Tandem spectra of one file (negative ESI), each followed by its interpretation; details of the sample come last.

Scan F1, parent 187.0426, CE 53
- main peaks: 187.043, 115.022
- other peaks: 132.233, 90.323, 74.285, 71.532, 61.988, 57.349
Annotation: C8H11O3S-; most likely C8H12O3S as [M-H]-. No structure assigned. This scan alone may not settle the call. tR 4.0 min.
Annotated peaks: 115.022 = C5H7OS- | 187.043 = C8H11O3S- precursor

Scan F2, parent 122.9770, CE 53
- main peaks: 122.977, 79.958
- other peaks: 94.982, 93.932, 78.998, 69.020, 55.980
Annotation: Reads as inorganic or metal-containing ion. tR 4.0 min.

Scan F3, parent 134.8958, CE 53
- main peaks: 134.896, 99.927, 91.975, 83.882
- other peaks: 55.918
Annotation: Reads as inorganic or metal-containing ion. tR 4.0 min.

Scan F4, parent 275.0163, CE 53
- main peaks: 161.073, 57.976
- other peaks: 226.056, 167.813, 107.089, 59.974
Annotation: Reads as inorganic or metal-containing ion. This scan alone may not settle the call. tR 4.0 min.

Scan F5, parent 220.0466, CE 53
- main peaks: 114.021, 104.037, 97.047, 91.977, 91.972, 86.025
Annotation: Ion formula probably C7H10NO7-. This scan alone may not settle the call. Some main peaks are unassigned, so the spectrum may be mixed. tR 4.1 min.

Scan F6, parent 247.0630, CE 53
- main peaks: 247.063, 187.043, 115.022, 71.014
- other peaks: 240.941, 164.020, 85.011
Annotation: Precursor loses C2H4O2 to 187.043, C5H8O4 to 115.022, C6H10O5 to 85.011. Formula: undetermined. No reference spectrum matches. tR 4.1 min.

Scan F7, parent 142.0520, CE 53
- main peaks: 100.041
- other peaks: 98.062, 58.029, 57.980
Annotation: Ion formula probably C6H8NO3-. tR 4.1 min.
Annotated peaks: 58.029 = C2H4NO- | 98.062 = C5H8NO- | 100.041 = C4H6NO2-

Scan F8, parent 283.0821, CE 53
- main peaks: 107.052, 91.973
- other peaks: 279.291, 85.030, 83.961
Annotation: Ion formula probably C13H15O7-. tR 4.2 min.
Annotated peaks: 85.030 = C4H5O2- | 107.052 = C7H7O-
Chance of each structure for C13H16O7 [M-H]-: O=C(O)c1ccc(COC2OCC(O)C(O)C2O)cc1: 0.12 | none of these: 0.88

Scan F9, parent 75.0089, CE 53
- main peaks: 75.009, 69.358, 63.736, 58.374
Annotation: Ion formula probably C2H3O3-. May be an in-source fragment. tR 4.2 min.

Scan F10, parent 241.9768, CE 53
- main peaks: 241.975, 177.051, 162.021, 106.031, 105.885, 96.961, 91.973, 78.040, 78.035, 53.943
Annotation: Ion formula probably C8H4NO6S-. The spectrum may be mixed. tR 4.2 min.
Annotated peaks: 78.035 = C5H4N- | 106.031 = C6H4NO- | 241.975 = C8H4NO6S- precursor

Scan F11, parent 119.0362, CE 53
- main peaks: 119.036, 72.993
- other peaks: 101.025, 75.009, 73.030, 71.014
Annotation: Precursor loses H2O to 101.025. Formula: undetermined. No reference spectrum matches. tR 4.2 min.

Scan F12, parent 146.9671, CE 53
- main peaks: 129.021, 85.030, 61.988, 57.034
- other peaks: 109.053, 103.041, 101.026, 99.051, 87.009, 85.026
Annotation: Formula: undetermined. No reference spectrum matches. The spectrum may be mixed. tR 4.2 min.

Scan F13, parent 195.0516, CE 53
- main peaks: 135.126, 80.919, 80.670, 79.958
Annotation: Ion formula probably C6H12NO4S-. What was isolated is the M+1 isotope of that ion. tR 4.3 min.

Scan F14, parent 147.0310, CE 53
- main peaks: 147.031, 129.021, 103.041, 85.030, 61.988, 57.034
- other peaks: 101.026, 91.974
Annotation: Precursor loses H2O to 129.021, CO2 to 103.041, CH2O2 to 101.026. Formula: undetermined. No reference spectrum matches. tR 4.3 min.

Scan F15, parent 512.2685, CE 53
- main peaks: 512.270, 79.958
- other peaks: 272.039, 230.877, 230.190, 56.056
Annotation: Ion formula probably C26H42NO7S-. This scan alone may not settle the call. tR 4.3 min.
Annotated peaks: 272.039 = C14H10NO3S- | 512.270 = C26H42NO7S- precursor

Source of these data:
Organism or sample type: Rattus norvegicus
Mass spectrometer: Thermo Q Exactive Orbitrap
Preparation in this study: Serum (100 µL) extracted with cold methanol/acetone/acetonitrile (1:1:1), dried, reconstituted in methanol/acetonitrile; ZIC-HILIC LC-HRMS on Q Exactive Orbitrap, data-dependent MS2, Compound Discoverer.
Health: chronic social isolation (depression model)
Time: 3 weeks treatment
Material: serum
Treatment: vehicle (saline)
This injection: group: Chronic social isolation
Title: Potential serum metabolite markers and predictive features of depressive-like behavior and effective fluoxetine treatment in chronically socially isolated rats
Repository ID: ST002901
